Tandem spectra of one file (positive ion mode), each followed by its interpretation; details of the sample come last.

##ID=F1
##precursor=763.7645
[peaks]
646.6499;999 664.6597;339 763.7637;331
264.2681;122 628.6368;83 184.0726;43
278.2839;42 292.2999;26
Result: C49H99N2O3+; most likely C49H95NO3 as [M+NH4]+. No structure assigned. Confidence 0.75. It comes off at 9.0 min.
Peak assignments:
  264.2681 C18H34N+
  278.2839 C19H36N+
  646.6499 C43H84NO2+ (loss of C6H15NO)
  664.6597 C43H86NO3+ (loss of C6H13N)
  763.7637 C49H99N2O3+ (precursor)

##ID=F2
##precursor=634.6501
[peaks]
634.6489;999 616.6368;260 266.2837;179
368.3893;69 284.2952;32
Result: Composition C42H84NO2+; not identified further. Confidence 1.00. It comes off at 9.0 min.
Peak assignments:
  266.2837 C18H36N+
  284.2952 C18H38NO+
  368.3893 C24H50NO+
  634.6489 C42H84NO2+ (precursor)

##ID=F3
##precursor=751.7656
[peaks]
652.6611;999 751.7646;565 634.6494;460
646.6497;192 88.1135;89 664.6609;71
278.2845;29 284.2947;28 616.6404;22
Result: Candidate ion formulas, none certain: C48H99N2O3+ 0.39. It comes off at 9.0 min.

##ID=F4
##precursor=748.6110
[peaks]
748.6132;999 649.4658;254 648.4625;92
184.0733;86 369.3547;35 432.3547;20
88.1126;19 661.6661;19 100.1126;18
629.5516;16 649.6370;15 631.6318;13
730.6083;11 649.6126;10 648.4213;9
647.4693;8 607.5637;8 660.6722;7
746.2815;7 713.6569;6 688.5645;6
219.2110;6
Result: Low-mass fragments fit 100.1126 C6H14N+, 88.1126 C5H14N+. It comes off at 8.9 min.

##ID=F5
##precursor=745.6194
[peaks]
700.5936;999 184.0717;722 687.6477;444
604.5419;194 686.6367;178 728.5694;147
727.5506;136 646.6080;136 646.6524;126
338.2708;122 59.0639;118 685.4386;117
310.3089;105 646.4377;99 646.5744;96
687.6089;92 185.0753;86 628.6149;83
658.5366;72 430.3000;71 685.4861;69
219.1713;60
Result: Tentative composition C42H86N2O6P+. A better scan would help confirm this. It comes off at 8.9 min.

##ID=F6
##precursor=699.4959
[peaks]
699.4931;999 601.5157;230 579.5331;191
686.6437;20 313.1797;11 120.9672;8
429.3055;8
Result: Tentatively the lipid PA 34:0 (C37H73O8P, [M+Na]+). Confidence 0.67. It comes off at 9.0 min.
Peak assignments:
  579.5331 C35H72NaO4+ (loss of C2HO4P)
  601.5157 C37H70NaO4+ (loss of H3PO4)
  699.4931 C37H73NaO8P+ (precursor)

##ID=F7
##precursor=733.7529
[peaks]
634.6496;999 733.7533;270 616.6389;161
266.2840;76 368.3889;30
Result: Candidate ion formulas, none certain: C48H97N2O2+ 0.43. It comes off at 8.9 min.

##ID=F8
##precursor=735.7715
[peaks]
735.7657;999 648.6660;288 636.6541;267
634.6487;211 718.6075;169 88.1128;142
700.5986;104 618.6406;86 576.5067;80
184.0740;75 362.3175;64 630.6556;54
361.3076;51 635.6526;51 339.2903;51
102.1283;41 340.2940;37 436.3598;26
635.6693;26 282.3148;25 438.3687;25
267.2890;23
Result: Low-mass fragments fit 102.1283 C6H16N+, 88.1128 C5H14N+. Candidate ion formulas, none certain: C48H99N2O2+ 0.22. It comes off at 9.0 min.

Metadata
Organism: Homo sapiens
Study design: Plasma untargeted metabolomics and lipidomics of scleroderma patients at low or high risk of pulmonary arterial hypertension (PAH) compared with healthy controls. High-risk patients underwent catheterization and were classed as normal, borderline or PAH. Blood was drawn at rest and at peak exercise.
Run details: method: reversed-phase LC-MS, positive mode, QTOF; treatment: peak exercise; material: plasma; clinical group: scleroderma, high risk, borderline pulmonary pressures
Title: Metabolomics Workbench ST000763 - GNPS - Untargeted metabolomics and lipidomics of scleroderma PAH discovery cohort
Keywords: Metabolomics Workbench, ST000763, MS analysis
